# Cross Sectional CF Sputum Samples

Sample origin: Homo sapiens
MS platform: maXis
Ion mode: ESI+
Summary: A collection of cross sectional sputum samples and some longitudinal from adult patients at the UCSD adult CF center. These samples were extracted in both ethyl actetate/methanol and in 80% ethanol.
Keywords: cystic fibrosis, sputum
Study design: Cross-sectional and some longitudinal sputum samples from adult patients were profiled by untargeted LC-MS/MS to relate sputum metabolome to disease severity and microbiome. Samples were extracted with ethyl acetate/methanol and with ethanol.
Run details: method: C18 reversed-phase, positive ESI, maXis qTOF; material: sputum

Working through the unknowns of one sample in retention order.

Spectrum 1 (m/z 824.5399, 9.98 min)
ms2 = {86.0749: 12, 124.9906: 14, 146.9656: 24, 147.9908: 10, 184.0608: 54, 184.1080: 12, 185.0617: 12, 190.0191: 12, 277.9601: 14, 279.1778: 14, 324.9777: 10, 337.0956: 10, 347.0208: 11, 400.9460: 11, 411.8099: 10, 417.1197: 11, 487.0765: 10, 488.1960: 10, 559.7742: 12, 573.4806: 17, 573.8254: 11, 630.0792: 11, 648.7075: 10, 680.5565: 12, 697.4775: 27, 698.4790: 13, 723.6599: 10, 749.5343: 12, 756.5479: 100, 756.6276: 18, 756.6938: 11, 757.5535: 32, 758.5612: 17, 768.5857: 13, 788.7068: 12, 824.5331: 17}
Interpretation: Best ion formula, uncertain: C45H79NO10P+. A better scan would help confirm this.

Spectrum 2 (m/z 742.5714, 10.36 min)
ms2 = {95.0679: 11, 107.9562: 7, 133.0700: 11, 137.1208: 8, 145.9853: 12, 146.9658: 17, 162.0419: 12, 163.9913: 8, 165.9115: 8, 175.1241: 7, 177.1002: 9, 184.0615: 100, 185.0667: 19, 194.9950: 8, 242.9510: 10, 261.9566: 8, 265.2424: 9, 266.2730: 12, 303.1624: 10, 308.8481: 9, 344.7654: 7, 353.8008: 8, 459.2318: 8, 459.6835: 7, 500.3672: 8, 546.4033: 8, 560.5079: 10, 573.4681: (8, "C33H66O5P+"), 603.5247: 12, 605.5429: 7, 606.5410: 7, 682.4971: 7, 683.4978: (11, "C39H72O7P+ (C3H9N lost)"), 700.4738: 7, 740.5733: 14, 742.5707: (15, "precursor")}
Interpretation: Ion C42H81NO7P+, likely [M+H]+ of C42H80NO7P; structure open. A better scan would help confirm this.

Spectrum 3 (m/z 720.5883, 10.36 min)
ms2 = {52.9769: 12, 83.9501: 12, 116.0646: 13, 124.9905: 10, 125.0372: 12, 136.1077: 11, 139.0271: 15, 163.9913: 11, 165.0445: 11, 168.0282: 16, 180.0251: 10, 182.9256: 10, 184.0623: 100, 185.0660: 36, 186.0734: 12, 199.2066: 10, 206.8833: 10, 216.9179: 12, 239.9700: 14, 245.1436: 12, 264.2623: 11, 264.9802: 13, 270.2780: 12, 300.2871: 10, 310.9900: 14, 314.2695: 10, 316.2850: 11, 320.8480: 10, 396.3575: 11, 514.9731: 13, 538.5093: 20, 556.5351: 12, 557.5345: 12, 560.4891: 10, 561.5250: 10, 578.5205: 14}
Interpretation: Best ion formula, uncertain: C40H83NO7P+.

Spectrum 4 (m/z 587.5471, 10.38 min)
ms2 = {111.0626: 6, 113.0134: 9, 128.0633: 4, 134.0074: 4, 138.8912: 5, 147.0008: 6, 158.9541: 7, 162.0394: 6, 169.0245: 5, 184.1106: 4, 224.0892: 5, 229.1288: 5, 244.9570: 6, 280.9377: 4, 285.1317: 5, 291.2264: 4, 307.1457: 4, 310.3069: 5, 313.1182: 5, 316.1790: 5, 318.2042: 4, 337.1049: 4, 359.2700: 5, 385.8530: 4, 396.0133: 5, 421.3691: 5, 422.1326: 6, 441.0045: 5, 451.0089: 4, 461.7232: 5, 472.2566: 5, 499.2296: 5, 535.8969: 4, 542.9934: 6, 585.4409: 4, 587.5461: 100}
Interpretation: Best ion formula, uncertain: C36H72N2NaO2+. Another ion of the same compound would help confirm this.

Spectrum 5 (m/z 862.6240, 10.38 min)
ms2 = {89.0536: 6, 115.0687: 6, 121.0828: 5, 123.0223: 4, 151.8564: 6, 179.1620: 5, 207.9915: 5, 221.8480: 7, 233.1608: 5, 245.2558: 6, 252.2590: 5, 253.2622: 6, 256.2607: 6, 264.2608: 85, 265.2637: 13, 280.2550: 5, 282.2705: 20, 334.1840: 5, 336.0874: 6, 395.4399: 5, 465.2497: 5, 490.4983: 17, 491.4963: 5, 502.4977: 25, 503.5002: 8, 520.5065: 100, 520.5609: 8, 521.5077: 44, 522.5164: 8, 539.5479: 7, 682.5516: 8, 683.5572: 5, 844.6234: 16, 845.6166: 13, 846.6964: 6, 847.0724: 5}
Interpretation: Probably Hex2Cer 34:1;O2, C46H87NO13, as [M+H]+.

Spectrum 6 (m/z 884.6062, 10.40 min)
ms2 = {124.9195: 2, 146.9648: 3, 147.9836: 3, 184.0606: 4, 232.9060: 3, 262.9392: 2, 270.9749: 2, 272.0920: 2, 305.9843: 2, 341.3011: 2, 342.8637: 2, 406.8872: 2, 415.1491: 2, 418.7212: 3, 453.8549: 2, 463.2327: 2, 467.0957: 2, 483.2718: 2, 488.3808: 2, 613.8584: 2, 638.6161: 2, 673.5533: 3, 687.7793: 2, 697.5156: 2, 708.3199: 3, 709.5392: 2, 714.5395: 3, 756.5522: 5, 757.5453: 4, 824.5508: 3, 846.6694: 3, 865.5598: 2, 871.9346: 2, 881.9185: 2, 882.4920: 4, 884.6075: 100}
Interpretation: Ion formula C46H87NNaO13+; adduct and structure open. Another ion of the same compound would help confirm this.

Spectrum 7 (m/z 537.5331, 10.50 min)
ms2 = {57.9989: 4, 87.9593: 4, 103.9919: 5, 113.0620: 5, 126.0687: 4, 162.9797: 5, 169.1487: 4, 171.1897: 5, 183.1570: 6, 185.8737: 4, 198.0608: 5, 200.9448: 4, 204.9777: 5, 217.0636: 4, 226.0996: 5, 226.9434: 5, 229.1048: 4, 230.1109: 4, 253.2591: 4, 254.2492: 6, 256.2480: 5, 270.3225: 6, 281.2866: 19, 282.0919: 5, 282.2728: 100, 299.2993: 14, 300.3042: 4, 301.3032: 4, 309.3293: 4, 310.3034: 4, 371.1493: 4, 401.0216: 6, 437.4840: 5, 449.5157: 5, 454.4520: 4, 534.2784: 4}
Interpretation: Best ion formula, uncertain: C34H69N2O2+. A better scan would help confirm this. Much of the strong signal is not assigned to this ion.

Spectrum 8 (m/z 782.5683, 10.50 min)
ms2 = {67.0515: 14, 86.0749: 11, 124.0765: (12, "C7H10NO+"), 146.9683: 42, 158.9541: 11, 176.0674: 11, 184.0638: 100, 187.1443: 15, 203.1233: 16, 227.9478: 15, 236.9738: 14, 252.1877: 13, 272.9615: 14, 310.2194: 12, 356.1644: 12, 361.2737: (13, "C23H37O3+"), 389.3045: (11, "C25H41O3+"), 395.1198: 13, 465.0312: 17, 519.8207: 11, 530.8561: 11, 549.3909: (12, "C29H58O7P+"), 575.5315: 11, 584.4217: (15, "C33H61O6P+•"), 587.5448: 12, 596.8231: 11, 599.4947: 26, 599.5896: 16, 600.5002: (27, "C38H66NO4+"), 603.5194: 13, 614.3457: 12, 652.5917: 12, 658.4907: 12, 723.4924: (17, "C41H72O8P+ (C3H9N lost)"), 724.4941: (20, "C40H71NO8P+ (C4H10 lost)"), 782.5693: (43, "precursor")}
Interpretation: Probably PC 36:4, C44H80NO8P, as [M+H]+. A better scan would help confirm this.

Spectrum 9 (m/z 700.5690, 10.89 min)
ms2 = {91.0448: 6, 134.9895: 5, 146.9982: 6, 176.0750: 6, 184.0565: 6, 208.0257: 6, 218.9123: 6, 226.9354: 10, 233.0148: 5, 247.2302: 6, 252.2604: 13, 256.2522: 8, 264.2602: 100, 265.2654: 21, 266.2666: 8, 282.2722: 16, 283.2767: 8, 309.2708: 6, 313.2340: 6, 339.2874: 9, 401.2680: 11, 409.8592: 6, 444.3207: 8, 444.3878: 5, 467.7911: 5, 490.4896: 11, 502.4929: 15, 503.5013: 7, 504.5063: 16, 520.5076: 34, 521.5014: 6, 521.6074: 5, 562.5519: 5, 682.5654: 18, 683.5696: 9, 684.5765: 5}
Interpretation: Ion formula C40H78NO8+; adduct and structure open. Much of the strong signal is not assigned to this ion.

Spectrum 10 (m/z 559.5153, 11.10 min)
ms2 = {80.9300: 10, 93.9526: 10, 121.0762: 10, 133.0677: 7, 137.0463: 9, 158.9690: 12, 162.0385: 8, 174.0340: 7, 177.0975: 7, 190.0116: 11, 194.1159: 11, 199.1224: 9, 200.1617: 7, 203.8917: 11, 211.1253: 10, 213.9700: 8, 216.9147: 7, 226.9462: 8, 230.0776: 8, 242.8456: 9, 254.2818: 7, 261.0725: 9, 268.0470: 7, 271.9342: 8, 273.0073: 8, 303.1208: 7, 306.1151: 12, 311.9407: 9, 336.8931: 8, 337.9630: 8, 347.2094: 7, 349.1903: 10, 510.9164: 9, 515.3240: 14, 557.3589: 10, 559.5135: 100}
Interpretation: Best ion formula, uncertain: C34H68N2NaO2+. Another ion of the same compound would help confirm this.

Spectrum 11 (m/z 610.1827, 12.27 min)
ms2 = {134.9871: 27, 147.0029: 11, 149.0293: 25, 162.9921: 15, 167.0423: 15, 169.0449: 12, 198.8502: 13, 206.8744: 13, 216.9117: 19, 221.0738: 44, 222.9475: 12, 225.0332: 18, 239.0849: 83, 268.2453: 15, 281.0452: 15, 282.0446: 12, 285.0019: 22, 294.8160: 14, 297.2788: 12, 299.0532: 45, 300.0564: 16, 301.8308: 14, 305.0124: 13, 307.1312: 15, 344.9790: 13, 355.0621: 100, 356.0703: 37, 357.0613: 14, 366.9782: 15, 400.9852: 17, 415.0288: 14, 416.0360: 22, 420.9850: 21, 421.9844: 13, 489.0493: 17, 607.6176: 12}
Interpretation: Reads as siloxane background ion. A better scan would help confirm this.

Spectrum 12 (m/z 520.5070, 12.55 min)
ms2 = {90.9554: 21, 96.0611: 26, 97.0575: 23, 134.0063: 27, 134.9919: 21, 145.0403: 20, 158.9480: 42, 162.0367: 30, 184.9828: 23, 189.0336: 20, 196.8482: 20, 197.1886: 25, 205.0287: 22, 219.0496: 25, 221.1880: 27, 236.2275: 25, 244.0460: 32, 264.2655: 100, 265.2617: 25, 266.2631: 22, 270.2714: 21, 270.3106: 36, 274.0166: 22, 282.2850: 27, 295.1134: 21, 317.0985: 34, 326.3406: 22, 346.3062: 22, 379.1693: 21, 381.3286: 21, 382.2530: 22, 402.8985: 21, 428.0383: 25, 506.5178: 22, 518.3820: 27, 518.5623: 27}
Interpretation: Best ion formula, uncertain: C34H66NO2+. Much of the strong signal is not assigned to this ion.

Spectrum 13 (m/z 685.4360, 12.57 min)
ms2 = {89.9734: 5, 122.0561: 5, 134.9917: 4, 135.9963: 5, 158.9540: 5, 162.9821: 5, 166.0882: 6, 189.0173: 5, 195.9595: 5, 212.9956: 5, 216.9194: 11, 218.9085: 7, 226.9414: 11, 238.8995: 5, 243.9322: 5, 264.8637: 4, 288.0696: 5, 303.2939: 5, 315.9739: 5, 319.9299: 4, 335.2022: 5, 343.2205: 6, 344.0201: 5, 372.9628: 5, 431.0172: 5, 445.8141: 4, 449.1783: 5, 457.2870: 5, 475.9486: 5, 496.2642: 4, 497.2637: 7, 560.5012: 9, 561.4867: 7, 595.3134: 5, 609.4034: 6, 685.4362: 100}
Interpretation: Ion formula C42H63NaO4P+; adduct and structure open. Another ion of the same compound would help confirm this.

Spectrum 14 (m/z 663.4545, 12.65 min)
ms2 = {90.9608: 3, 130.1282: 3, 134.0791: 4, 146.9987: 3, 162.9901: 6, 190.0167: 4, 191.9178: 3, 200.9421: 3, 233.0155: 7, 272.1743: 3, 339.8743: 3, 344.1573: 4, 364.1744: 7, 369.2910: 3, 369.4209: 4, 383.1376: 5, 383.1757: 4, 439.1985: 19, 440.2022: 7, 471.2428: 3, 495.2634: (100, "C30H40O4P+"), 496.2670: 35, 496.9758: 4, 497.2640: 7, 531.3013: 4, 550.2626: 3, 550.8798: 3, 551.3268: (89, "C34H48O4P+"), 552.3313: 23, 553.3428: (7, "C34H50O4P+"), 554.3226: 5, 607.3887: (40, "C38H56O4P+ (C4H8 lost)"), 607.4845: 4, 608.3959: (22, "C38H57O4P+•"), 609.4028: 4, 663.4551: (11, "precursor")}
Interpretation: Likely Tris(2,4-di-tert-butylphenyl)phosphate, CC(C)(C)c1ccc(OP(=O)(Oc2ccc(C(C)(C)C)cc2C(C)(C)C)Oc2ccc(C(C)(C)C)cc2C(C)(C)C)c(C(C)(C)C)c1 (C42H63O4P, [M+H]+). Likely class: Organic phosphoric acids and derivatives.
Chance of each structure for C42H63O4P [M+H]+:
  Tris(2,4-di-tert-butylphenyl)phosphate, CC(C)(C)c1ccc(OP(=O)(Oc2ccc(C(C)(C)C)cc2C(C)(C)C)Oc2ccc(C(C)(C)C)cc2C(C)(C)C)c(C(C)(C)C)c1: 81%
  not listed: 19%

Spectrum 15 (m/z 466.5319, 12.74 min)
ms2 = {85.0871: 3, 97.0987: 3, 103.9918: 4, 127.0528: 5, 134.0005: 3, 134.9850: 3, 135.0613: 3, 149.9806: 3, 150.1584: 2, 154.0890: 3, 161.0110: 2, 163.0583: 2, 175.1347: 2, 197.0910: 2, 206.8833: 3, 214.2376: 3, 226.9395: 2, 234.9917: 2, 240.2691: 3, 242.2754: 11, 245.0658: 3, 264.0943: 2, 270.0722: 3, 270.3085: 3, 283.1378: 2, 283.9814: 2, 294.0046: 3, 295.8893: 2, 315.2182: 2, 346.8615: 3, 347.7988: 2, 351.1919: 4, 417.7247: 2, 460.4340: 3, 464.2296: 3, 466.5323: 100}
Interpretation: Best ion formula, uncertain: C32H68N+. A better scan would help confirm this.

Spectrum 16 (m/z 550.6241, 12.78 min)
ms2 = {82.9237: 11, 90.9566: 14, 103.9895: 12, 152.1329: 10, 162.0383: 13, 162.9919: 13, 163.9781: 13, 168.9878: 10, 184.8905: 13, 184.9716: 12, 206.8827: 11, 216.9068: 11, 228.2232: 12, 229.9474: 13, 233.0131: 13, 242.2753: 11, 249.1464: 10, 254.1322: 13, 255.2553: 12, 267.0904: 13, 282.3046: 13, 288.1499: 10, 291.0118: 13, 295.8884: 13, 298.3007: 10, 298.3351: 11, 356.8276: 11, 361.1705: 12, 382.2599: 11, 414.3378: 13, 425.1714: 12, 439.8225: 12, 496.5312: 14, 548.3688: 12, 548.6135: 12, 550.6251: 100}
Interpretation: Best ion formula, uncertain: C38H80N+. A better scan would help confirm this. Much of the strong signal is not assigned to this ion.

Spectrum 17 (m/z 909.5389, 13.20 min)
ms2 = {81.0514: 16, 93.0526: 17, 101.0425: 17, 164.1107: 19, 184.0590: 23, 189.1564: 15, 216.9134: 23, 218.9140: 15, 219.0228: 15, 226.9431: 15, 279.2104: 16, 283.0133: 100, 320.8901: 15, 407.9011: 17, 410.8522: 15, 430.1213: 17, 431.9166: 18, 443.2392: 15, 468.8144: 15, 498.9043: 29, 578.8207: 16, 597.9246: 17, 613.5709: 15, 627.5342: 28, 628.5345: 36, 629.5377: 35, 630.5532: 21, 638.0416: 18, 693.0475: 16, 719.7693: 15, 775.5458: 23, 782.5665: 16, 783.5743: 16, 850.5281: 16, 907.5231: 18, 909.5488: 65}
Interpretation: Best ion formula, uncertain: C47H83NaO13P+. A better scan would help confirm this.

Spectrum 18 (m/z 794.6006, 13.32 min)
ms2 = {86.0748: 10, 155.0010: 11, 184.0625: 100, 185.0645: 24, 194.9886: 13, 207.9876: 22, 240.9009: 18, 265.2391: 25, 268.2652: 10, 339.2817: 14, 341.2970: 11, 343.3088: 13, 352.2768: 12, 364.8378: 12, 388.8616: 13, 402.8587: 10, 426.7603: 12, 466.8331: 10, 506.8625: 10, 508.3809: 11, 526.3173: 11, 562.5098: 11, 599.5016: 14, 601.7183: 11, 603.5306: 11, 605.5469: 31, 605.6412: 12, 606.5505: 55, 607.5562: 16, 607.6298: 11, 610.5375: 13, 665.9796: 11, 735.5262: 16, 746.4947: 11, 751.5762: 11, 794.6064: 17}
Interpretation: Best ion formula, uncertain: C46H85NO7P+. A better scan would help confirm this.
